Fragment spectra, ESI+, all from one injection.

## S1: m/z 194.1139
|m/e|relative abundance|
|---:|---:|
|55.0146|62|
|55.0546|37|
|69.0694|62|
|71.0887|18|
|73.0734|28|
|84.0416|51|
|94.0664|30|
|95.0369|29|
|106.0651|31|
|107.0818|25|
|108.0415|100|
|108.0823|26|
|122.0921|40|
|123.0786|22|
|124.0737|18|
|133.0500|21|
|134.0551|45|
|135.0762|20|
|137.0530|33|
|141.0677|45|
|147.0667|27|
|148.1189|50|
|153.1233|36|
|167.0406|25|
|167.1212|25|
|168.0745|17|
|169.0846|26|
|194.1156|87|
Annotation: By mass alone: 69.0694 C5H9+, 55.0546 C4H7+. Observed at 113 s.

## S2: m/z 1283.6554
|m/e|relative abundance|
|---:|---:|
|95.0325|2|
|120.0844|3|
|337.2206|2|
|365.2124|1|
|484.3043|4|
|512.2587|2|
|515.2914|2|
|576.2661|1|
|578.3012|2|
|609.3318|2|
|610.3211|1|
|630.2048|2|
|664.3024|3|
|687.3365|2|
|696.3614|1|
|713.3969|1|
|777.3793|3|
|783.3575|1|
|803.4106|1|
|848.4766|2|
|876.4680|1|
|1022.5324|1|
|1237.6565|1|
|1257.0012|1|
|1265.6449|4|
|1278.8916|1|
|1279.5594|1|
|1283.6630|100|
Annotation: Precursor loses H2O to 1265.6449, CH2O2 to 1237.6565. Observed at 103 s.

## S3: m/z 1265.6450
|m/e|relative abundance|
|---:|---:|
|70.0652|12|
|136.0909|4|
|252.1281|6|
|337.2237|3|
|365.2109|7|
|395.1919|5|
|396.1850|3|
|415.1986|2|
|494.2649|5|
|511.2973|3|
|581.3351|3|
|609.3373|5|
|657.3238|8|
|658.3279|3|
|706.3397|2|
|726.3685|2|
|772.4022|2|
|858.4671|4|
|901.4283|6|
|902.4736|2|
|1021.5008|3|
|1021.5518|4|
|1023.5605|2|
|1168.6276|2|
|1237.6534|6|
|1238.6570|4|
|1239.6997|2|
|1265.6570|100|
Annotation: Precursor loses CO to 1237.6534. By mass alone: 70.0652 C4H8N+. Commonly read as 70.0652 (proline immonium), though other structures fit. Observed at 106 s.

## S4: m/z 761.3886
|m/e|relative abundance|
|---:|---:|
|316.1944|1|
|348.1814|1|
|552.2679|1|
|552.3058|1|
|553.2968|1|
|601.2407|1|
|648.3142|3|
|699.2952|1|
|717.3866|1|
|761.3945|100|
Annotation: Best ion formula, uncertain: C37H54N8NaO8+. Another ion of the same compound would help confirm this. Observed at 111 s.
Assigned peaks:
761.3945: C37H54N8NaO8+ precursor
601.2407: C29H34N6NaO7+

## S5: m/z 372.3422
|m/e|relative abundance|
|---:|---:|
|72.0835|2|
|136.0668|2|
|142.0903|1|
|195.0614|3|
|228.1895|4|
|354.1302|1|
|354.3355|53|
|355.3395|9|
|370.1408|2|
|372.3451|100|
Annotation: The ion is C22H46NO3+. A better scan would help confirm this. Observed at 121 s.
Assigned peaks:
372.3451: C22H46NO3+ precursor
354.3355: C22H44NO2+ (loss of H2O)

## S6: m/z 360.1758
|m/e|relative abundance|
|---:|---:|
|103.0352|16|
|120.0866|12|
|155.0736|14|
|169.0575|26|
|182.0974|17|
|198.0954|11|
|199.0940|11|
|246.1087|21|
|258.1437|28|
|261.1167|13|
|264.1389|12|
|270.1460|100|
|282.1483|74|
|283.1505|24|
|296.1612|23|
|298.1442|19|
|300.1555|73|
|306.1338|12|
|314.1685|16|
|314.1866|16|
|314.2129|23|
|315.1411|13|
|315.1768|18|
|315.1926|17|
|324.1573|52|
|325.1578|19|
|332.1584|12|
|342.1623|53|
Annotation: Precursor loses 2 H2O to 324.1573, CH2O2 to 314.1685, C2H4O2 to 300.1555, CH2O2 + H2O to 296.1612. Observed at 106 s.

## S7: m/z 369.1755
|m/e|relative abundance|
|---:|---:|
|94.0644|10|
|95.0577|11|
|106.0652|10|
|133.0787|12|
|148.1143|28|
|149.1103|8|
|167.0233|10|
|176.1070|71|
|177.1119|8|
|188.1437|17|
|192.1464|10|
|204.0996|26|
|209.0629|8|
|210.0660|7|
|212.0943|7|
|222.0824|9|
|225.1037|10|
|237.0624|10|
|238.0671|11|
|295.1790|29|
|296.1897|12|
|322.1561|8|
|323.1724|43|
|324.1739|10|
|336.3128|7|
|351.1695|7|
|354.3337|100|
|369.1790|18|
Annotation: Best ion formula, uncertain: C21H25N2O4+. A better scan would help confirm this. Observed at 123 s.
Assigned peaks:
369.1790: C21H25N2O4+ precursor
351.1695: C21H23N2O3+ (loss of H2O)
323.1724: C20H23N2O2+ (loss of CH2O2)
295.1790: C19H23N2O+ (loss of C2H2O3)
225.1037: C14H13N2O+
204.0996: C12H14NO2+
188.1437: C13H18N+
176.1070: C11H14NO+
106.0652: C7H8N+
94.0644: C6H8N+
Ranked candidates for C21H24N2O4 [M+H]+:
NC(CCCCNC(=O)OCC1c2ccccc2-c2ccccc21)C(=O)O, p=0.19
Fmoc-Lys-OH, NCCCCC(NC(=O)OCC1c2ccccc2-c2ccccc21)C(=O)O, p=0.15
not listed, p=0.66

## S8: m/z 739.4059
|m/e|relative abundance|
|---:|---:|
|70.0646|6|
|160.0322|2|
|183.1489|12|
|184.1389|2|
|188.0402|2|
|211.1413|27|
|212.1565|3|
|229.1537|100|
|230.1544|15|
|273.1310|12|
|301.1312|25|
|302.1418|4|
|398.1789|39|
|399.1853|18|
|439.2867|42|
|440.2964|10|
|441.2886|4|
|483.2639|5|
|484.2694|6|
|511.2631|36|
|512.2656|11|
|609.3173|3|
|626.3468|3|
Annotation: Best ion formula, uncertain: C37H55N8O8+. A better scan would help confirm this. Observed at 110 s.
Assigned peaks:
229.1537: C11H21N2O3+
183.1489: C10H19N2O+
70.0646: C4H8N+

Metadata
Organism: Antarctic bacteria
Mass spectrometer: Agilent QTOF
Study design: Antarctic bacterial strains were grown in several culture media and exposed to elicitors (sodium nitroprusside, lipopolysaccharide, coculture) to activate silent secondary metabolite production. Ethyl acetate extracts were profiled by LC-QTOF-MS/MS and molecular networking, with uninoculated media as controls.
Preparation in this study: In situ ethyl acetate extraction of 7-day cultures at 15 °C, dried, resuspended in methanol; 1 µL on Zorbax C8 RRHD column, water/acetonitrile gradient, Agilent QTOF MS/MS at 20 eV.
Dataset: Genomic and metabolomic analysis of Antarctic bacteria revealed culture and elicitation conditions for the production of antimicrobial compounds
